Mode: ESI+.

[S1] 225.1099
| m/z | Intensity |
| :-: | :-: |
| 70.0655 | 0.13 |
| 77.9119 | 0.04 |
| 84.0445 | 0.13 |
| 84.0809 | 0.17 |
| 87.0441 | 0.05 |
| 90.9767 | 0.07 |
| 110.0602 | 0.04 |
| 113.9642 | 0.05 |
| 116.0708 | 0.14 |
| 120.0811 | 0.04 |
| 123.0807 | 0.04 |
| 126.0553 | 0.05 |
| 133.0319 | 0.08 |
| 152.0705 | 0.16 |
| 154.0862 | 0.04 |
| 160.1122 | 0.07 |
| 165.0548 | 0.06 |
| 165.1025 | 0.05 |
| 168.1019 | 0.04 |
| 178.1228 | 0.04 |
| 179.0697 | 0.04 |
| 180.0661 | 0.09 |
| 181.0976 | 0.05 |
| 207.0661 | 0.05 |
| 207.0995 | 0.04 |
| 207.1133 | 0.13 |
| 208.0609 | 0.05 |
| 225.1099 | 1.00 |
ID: Neutral losses: H2O to 207.0995. By mass alone: 165.1025 C9H13N2O+, 160.1122 C11H14N+, 154.0862 C8H12NO2+, 152.0705 C8H10NO2+, 120.0811 C8H10N+, 116.0708 C5H10NO2+, 87.0441 C4H7O2+, 84.0809 C5H10N+, 70.0655 C4H8N+. Tentative formulas, best first: C8H13N6O2+ (45% of fragment height). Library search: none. Observed at 48 s.

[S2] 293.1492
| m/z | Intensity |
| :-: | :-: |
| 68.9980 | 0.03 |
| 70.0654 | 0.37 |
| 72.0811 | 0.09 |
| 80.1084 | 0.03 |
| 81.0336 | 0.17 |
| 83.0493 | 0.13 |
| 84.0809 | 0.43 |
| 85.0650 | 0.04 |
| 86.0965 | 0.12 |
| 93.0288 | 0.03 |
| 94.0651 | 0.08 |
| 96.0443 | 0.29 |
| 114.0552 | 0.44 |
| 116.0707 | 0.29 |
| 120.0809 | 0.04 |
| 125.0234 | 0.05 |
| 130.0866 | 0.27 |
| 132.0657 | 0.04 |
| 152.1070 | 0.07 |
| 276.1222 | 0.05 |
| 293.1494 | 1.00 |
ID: Likely formula C15H20N2O4 ([M+H]+, ion C15H21N2O4+). This scan alone may not settle the call. Observed at 47 s.
Peak assignments: 68.9980: C3HO2+ | 70.0654: C4H8N+ | 72.0811: C4H10N+ | 81.0336: C5H5O+ | 83.0493: C5H7O+ | 84.0809: C5H10N+ | 85.0650: C5H9O+ | 86.0965: C5H12N+ | 94.0651: C6H8N+ | 96.0443: C5H6NO+ | 114.0552: C5H8NO2+ | 116.0707: C5H10NO2+ | 120.0809: C8H10N+ | 125.0234: C6H5O3+ | 130.0866: C6H12NO2+ | 132.0657: C5H10NO3+ | 152.1070: C9H14NO+ | 293.1494: C15H21N2O4+ (precursor)

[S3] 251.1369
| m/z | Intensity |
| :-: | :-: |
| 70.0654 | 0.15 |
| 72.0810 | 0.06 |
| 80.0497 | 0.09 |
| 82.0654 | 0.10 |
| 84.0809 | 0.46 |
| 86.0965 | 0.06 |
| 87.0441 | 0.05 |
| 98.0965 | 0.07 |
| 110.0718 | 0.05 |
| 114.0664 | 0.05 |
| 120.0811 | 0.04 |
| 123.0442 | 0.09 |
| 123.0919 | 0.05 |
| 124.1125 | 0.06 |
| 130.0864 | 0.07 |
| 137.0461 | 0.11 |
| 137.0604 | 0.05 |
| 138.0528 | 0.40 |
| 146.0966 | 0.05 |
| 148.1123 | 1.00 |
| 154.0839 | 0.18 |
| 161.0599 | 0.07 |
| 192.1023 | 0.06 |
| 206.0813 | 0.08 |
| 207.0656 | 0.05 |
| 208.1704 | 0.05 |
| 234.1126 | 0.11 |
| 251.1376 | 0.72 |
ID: Likely formula C11H20N2O3 ([M+Na]+, ion C11H20N2NaO3+). Class: Carboxylic acids and derivatives. This ion alone may not settle the call. Observed at 44 s.
Peak assignments: 70.0654: C4H8N+ | 72.0810: C4H10N+ | 80.0497: C5H6N+ | 82.0654: C5H8N+ | 84.0809: C5H10N+ | 86.0965: C5H12N+ | 87.0441: C4H7O2+ | 98.0965: C6H12N+ | 120.0811: C8H10N+ | 123.0442: C7H7O2+ | 123.0919: C7H11N2+ | 124.1125: C8H14N+ | 130.0864: C6H12NO2+ | 137.0604: C8H9O2+ | 138.0528: C5H9NNaO2+ | 146.0966: C10H12N+ | 148.1123: C10H14N+ | 154.0839: C6H13NNaO2+ loss of C5H7NO | 192.1023: C11H14NO2+ loss of H6NNaO | 251.1376: C11H20N2NaO3+ (precursor)

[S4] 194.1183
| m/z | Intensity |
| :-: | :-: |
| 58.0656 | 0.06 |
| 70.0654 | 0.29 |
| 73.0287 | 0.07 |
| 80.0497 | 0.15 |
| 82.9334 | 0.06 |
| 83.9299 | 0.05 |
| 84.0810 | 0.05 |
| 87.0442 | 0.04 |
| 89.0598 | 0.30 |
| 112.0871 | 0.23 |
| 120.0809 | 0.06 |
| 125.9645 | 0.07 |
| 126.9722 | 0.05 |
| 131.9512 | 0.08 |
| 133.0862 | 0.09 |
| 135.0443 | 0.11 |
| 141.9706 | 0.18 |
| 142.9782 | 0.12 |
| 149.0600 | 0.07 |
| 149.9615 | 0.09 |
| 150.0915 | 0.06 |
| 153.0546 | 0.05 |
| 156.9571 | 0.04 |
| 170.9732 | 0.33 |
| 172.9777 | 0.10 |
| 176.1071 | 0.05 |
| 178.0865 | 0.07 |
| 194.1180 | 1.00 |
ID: Best ion formula, uncertain: C11H16NO2+. This scan alone may not settle the call. Observed at 51 s.

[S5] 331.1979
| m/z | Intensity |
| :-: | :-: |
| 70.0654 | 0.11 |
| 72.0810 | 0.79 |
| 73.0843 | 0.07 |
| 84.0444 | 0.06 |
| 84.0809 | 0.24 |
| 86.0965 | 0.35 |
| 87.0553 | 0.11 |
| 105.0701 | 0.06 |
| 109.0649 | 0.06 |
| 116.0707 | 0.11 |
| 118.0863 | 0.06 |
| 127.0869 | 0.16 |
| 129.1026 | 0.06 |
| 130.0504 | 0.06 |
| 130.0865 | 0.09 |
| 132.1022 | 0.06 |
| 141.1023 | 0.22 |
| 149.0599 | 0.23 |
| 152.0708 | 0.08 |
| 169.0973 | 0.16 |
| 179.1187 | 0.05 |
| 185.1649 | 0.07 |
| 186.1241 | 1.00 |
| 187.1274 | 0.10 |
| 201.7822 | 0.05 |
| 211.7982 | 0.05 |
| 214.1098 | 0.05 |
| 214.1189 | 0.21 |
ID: Tentatively Asn-Val-Val, CC(C)C(NC(=O)C(NC(=O)C(N)CC(N)=O)C(C)C)C(=O)O or a related isomer (C14H26N4O5, [M+H]+). Class: Polypeptides. Observed at 48 s.
Chance of each structure for C14H26N4O5 [M+H]+: 37% Asn-Val-Val, CC(C)C(NC(=O)C(NC(=O)C(N)CC(N)=O)C(C)C)C(=O)O | 63% not listed
Peak assignments: 70.0654: C4H8N+ | 72.0810: C4H10N+ | 84.0444: C4H6NO+ | 84.0809: C5H10N+ | 86.0965: C5H12N+ | 87.0553: C3H7N2O+ | 105.0701: C8H9+ | 109.0649: C7H9O+ | 116.0707: C5H10NO2+ | 118.0863: C5H12NO2+ | 127.0869: C6H11N2O+ | 129.1026: C6H13N2O+ | 130.0504: C5H8NO3+ | 130.0865: C6H12NO2+ | 132.1022: C6H14NO2+ | 141.1023: C7H13N2O+ | 149.0599: C9H9O2+ | 152.0708: C8H10NO2+ | 169.0973: C8H13N2O2+ | 179.1187: C10H15N2O+ | 185.1649: C10H21N2O+ | 186.1241: C8H16N3O2+ | 214.1189: C9H16N3O3+

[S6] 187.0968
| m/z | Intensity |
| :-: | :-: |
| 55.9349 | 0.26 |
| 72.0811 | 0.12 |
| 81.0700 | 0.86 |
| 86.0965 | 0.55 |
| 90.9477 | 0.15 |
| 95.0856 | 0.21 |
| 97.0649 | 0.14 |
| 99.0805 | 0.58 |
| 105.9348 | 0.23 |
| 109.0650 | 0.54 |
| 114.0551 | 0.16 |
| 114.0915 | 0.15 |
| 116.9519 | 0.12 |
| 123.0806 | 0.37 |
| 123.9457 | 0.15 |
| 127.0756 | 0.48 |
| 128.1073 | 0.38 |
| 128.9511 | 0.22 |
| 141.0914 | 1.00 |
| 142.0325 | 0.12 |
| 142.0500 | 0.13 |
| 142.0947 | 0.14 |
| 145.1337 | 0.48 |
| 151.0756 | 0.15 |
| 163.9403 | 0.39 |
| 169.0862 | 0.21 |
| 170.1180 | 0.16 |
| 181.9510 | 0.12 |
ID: Neutral losses: H2O to 169.0862, CH2O2 to 141.0914, C2H4O2 to 127.0756, CH2O2 + H2O to 123.0806. By mass alone: 142.0500 C6H8NO3+, 141.0914 C8H13O2+, 127.0756 C7H11O2+, 123.0806 C8H11O+, 114.0915 C6H12NO+, 114.0551 C5H8NO2+, 109.0650 C7H9O+, 99.0805 C6H11O+, 97.0649 C6H9O+, 95.0856 C7H11+, 81.0700 C6H9+. No confident formula. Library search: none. Observed at 51 s.

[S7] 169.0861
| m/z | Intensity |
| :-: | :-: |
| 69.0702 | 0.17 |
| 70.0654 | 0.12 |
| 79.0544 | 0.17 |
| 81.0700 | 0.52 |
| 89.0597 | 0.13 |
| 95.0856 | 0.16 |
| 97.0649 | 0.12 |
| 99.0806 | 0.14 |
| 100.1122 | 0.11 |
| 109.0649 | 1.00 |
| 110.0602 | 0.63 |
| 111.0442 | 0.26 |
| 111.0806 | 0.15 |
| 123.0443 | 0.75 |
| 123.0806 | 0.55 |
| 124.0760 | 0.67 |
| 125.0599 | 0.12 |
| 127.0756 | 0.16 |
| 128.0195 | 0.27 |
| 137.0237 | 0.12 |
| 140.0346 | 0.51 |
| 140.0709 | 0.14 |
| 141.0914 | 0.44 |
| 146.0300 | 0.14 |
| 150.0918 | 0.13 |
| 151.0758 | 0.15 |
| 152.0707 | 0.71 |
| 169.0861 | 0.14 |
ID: Neutral losses: CO to 141.0914, CH2O2 to 123.0806, C2H6O to 123.0443, C2H4O2 to 109.0649. By mass alone: 151.0758 C9H11O2+, 141.0914 C8H13O2+, 140.0709 C7H10NO2+, 127.0756 C7H11O2+, 125.0599 C7H9O2+, 124.0760 C7H10NO+, 123.0806 C8H11O+, 123.0443 C7H7O2+, 111.0806 C7H11O+, 111.0442 C6H7O2+, 110.0602 C6H8NO+, 109.0649 C7H9O+, 99.0806 C6H11O+, 97.0649 C6H9O+, 95.0856 C7H11+, 89.0597 C4H9O2+, 81.0700 C6H9+, 79.0544 C6H7+, 69.0702 C5H9+. No confident formula. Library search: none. Observed at 49 s.

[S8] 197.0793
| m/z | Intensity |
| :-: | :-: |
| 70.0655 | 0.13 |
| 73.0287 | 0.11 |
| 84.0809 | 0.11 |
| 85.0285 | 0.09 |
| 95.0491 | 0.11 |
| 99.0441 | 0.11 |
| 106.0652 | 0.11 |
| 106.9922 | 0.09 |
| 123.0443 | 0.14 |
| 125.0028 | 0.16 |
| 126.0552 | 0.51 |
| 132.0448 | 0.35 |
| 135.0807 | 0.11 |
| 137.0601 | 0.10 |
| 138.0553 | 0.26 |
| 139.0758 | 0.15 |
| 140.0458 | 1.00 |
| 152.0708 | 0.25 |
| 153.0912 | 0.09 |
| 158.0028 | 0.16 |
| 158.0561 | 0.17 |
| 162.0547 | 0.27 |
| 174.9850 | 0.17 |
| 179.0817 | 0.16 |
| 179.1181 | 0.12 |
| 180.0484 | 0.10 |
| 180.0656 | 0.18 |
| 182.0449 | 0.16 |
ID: By mass alone: 153.0912 C9H13O2+, 152.0708 C8H10NO2+, 140.0458 C5H6N3O2+, 138.0553 C7H8NO2+, 137.0601 C8H9O2+, 135.0807 C9H11O+, 126.0552 C6H8NO2+, 123.0443 C7H7O2+, 106.0652 C7H8N+, 99.0441 C5H7O2+, 95.0491 C6H7O+, 85.0285 C4H5O2+, 73.0287 C3H5O2+. No confident formula. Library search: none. Observed at 49 s.

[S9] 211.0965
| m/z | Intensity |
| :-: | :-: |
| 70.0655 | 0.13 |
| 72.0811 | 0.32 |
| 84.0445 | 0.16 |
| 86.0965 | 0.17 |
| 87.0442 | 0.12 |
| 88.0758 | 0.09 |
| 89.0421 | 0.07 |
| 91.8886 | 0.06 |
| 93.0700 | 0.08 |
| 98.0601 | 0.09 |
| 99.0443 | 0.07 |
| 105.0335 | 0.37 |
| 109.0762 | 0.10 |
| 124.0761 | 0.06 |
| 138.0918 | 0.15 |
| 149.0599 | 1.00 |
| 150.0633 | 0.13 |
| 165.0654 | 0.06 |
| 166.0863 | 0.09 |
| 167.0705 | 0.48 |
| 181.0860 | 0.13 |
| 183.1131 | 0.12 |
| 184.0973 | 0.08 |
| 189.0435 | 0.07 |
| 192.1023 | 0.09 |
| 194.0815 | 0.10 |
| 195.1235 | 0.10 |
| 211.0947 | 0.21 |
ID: Neutral losses: CH2O to 181.0860. By mass alone: 138.0918 C8H12NO+, 109.0762 C6H9N2+, 99.0443 C5H7O2+, 93.0700 C7H9+, 88.0758 C4H10NO+, 87.0442 C4H7O2+, 72.0811 C4H10N+, 70.0655 C4H8N+. No confident formula. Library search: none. Observed at 51 s.

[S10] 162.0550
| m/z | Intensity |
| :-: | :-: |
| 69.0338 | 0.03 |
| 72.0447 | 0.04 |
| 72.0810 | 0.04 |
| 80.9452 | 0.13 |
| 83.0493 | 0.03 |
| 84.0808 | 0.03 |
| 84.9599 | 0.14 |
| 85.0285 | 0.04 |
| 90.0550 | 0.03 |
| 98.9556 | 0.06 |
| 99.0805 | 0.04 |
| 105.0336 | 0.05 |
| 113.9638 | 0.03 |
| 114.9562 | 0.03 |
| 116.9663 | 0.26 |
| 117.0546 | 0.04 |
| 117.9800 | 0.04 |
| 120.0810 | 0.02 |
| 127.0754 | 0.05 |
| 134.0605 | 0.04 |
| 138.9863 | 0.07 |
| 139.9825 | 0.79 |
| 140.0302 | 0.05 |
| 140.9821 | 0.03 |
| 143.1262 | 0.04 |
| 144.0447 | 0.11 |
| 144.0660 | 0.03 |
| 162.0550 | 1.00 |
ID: Best ion formula, uncertain: C9H8NO2+. Much of the strong signal is not assigned to this ion. Observed at 45 s.

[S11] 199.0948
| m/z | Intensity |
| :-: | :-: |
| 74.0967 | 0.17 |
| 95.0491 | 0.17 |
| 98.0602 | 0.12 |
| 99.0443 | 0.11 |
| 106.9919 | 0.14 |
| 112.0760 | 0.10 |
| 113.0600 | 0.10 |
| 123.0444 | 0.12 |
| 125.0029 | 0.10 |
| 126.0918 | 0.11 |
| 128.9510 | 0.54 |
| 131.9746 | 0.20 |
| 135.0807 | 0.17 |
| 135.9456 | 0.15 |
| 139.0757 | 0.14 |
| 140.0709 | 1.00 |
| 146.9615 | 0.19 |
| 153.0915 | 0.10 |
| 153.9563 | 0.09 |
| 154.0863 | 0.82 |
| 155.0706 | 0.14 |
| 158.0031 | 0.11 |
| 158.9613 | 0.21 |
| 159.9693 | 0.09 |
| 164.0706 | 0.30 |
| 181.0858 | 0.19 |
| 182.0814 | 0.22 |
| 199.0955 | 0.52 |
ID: By mass alone: 155.0706 C8H11O3+, 154.0863 C8H12NO2+, 140.0709 C7H10NO2+, 135.0807 C9H11O+, 126.0918 C7H12NO+, 123.0444 C7H7O2+, 113.0600 C6H9O2+, 99.0443 C5H7O2+, 95.0491 C6H7O+. No confident formula. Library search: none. Observed at 43 s.

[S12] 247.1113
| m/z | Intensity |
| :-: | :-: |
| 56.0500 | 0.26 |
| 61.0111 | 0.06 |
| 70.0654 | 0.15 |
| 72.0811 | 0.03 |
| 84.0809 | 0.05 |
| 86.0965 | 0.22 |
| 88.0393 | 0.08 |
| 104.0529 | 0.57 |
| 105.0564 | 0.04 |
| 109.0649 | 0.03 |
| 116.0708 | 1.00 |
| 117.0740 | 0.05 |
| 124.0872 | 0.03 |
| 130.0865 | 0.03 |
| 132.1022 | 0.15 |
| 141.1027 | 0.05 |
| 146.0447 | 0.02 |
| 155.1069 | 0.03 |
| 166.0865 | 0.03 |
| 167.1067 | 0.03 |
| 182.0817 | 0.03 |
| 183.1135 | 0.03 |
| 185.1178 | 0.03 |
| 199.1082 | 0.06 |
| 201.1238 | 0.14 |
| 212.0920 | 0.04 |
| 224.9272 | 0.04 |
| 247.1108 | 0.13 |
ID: Likely Methionylproline, CSCCC(N)C(=O)N1CCCC1C(=O)O or a close isomer (C10H18N2O3S, [M+H]+). Class: Carboxylic acids and derivatives. Observed at 46 s.
Chance of each structure for C10H18N2O3S [M+H]+: 74% Methionylproline, CSCCC(N)C(=O)N1CCCC1C(=O)O | 26% not listed
Peak assignments: 56.0500: C3H6N+ | 61.0111: C2H5S+ | 70.0654: C4H8N+ | 84.0809: C5H10N+ | 86.0965: C5H12N+ | 88.0393: C3H6NO2+ | 104.0529: C4H10NS+ | 116.0708: C5H10NO2+ | 132.1022: C6H14NO2+ | 141.1027: C7H13N2O+ | 199.1082: C9H15N2O3+ loss of CH4S | 201.1238: C9H17N2O3+ loss of CH2S | 247.1108: C10H19N2O3S+ (precursor)

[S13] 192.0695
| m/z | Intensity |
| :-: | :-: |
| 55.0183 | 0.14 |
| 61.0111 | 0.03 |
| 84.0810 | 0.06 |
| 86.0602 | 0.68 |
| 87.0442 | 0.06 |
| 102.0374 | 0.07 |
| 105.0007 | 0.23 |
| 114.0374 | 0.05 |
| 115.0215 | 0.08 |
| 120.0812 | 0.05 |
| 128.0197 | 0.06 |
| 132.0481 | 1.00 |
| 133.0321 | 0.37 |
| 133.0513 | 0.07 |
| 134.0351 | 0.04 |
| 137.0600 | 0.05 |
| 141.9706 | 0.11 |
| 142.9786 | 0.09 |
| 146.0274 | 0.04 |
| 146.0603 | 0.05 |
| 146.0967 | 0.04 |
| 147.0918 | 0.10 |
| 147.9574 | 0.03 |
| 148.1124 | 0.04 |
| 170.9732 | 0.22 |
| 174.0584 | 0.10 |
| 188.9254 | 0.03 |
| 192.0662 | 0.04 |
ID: Likely 3-(2-acetamidoethylsulfanyl)propanoic acid, CC(=O)NCCSCCC(=O)O (C7H13NO3S, [M+H]+). Observed at 47 s.
Chance of each structure for C7H13NO3S [M+H]+: 71% 3-(2-acetamidoethylsulfanyl)propanoic acid, CC(=O)NCCSCCC(=O)O | 29% not listed
Peak assignments: 55.0183: C3H3O+ | 84.0810: C5H10N+ | 86.0602: C4H8NO+ (piece *CCNC(C)=O) | 87.0442: C4H7O2+ | 102.0374: C4H8NS+ loss of C3H6O3 | 105.0007: C3H5O2S+ loss of C4H9NO | 114.0374: C5H8NS+ loss of C2H6O3 | 115.0215: C5H7OS+ loss of C2H7NO2 | 132.0481: C5H10NOS+ (piece *CSCCNC(C)=O) | 133.0321: C5H9O2S+ (piece *CCSCCC(=O)O) | 146.0274: C5H8NO2S+ loss of C2H6O | 174.0584: C7H12NO2S+ loss of H2O

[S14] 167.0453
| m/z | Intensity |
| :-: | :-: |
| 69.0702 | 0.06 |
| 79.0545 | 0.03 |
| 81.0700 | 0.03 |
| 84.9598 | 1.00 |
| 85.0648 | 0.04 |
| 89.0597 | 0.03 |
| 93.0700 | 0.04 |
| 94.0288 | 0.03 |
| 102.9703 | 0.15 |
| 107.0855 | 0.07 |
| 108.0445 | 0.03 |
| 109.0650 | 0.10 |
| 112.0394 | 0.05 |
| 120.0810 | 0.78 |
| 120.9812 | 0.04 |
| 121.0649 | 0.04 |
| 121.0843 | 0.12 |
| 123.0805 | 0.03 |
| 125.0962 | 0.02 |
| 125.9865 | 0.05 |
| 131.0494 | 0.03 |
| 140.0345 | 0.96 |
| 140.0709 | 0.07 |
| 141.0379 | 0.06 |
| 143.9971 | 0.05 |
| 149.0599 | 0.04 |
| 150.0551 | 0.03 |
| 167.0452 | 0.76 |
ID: Likely formula C7H6N2O3 ([M+H]+, ion C7H7N2O3+). Much of the strong signal is not assigned to this ion. Observed at 45 s.

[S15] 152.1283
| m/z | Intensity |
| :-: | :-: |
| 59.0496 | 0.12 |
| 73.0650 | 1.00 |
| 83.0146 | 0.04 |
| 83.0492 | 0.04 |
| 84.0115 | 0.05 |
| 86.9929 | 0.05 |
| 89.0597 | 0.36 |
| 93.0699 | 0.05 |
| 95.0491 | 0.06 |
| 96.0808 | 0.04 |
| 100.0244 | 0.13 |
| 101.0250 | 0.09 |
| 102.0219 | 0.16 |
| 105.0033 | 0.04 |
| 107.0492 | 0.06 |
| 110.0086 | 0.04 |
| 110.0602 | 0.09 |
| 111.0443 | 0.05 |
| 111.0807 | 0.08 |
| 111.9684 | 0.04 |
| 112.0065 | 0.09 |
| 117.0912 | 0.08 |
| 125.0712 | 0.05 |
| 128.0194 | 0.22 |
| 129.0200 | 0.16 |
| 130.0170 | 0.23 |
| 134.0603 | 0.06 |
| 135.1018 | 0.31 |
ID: [M+NH4]+ of C6H14O3; best candidate, uncertain: 2-(2-Ethoxyethoxy)ethanol, CCOCCOCCO. Class: Organooxygen compounds. Observed at 50 s.
Chance of each structure for C6H14O3 [M+NH4]+: 69% 2-(2-Ethoxyethoxy)ethanol, CCOCCOCCO | 31% not listed
Peak assignments: 59.0496: C3H7O+ loss of C3H11NO2 | 73.0650: C4H9O+ loss of C2H9NO2 | 89.0597: C4H9O2+ loss of C2H9NO | 117.0912: C6H13O2+ loss of H2O + NH3 | 135.1018: C6H15O3+ loss of NH3
